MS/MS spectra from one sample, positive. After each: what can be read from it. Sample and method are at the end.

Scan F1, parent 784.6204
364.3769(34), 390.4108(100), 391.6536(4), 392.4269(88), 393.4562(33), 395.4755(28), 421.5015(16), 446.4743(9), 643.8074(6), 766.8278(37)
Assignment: Tentatively the lipid PE 40:1 (C45H88NO8P, [M+H-H2O]+). This scan alone may not settle the call. (p = 0.69). tR 3835 s.
Fragment ions: 446.4743: C31H60N+; 392.4269: C27H54N+; 390.4108: C27H52N+

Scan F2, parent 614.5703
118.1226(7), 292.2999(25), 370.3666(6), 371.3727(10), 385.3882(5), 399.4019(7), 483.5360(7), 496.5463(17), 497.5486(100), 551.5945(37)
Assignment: Best ion formula, uncertain: C37H76NO5+. Another ion of the same compound would help confirm this. tR 3826 s.

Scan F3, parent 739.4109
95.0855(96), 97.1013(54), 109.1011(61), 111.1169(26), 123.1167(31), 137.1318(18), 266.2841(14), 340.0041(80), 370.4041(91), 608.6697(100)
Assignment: Fragments with one fitting formula: 137.1318 C10H17+, 123.1167 C9H15+, 111.1169 C8H15+, 109.1011 C8H13+, 97.1013 C7H13+, 95.0855 C7H11+. tR 3823 s.

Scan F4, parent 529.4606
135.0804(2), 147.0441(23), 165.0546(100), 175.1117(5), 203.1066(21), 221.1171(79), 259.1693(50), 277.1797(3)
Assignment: Tentatively CCCCCCCCCCCCCCCCCCOC(=O)C=Cc1cc(C(C)(C)C)c(O)c(C(C)(C)C)c1 or a related isomer (C35H60O3, [M+H]+). Likely class: Fatty Acyls. (p = 0.70). tR 3819 s.
Fragment ions: 259.1693: C17H23O2+; 221.1171: C13H17O3+; 203.1066: C13H15O2+; 175.1117: C12H15O+; 165.0546: C9H9O3+; 147.0441: C9H7O2+
Candidates for C35H60O3 [M+H]+, with the chance of each: 0.70 CCCCCCCCCCCCCCCCCCOC(=O)C=Cc1cc(C(C)(C)C)c(O)c(C(C)(C)C)c1; 0.30 not listed

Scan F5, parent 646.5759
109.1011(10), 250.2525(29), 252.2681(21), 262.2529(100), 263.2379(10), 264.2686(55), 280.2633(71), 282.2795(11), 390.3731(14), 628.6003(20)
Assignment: Reads as inorganic or metal-containing ion. This scan alone may not settle the call. (p = 0.78). tR 3822 s.

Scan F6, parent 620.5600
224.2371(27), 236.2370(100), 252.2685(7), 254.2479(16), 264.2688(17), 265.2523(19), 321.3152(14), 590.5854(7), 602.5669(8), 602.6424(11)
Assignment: Best ion formula, uncertain: C39H74NO4+. (p = 0.61). tR 3812 s.
Fragment ions: 321.3152: C22H41O+; 265.2523: C18H33O+; 264.2688: C18H34N+; 254.2479: C16H32NO+; 252.2685: C17H34N+; 236.2370: C16H30N+; 224.2371: C15H30N+

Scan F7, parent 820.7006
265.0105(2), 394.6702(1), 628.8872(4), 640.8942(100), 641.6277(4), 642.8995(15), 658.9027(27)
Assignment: Ion formula C50H94NO7+; adduct and structure open. This scan alone may not settle the call. Much of the strong signal is not assigned to this ion. tR 3830 s.

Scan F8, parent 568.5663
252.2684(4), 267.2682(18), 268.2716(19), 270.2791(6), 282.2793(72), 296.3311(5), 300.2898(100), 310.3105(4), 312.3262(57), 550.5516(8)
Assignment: Likely the lipid Cer 36:0;O2 (C36H73NO3, [M+H]+). (p = 0.78). tR 3818 s.
Fragment ions: 312.3262: C20H42NO+; 310.3105: C20H40NO+; 300.2898: C18H38NO2+; 296.3311: C20H42N+; 282.2793: C18H36NO+; 267.2682: C18H35O+

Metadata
Source: Homo sapiens
Instrument: LTQ Orbitrap Velos
Preparation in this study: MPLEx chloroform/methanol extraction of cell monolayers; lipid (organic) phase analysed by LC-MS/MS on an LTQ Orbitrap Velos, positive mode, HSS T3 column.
This injection: material: primary human airway epithelial cells; method: lipidomics LC-MS/MS positive mode, HSS T3 column, LTQ Orbitrap Velos; treatment: mock infection; time: 0 h
Project: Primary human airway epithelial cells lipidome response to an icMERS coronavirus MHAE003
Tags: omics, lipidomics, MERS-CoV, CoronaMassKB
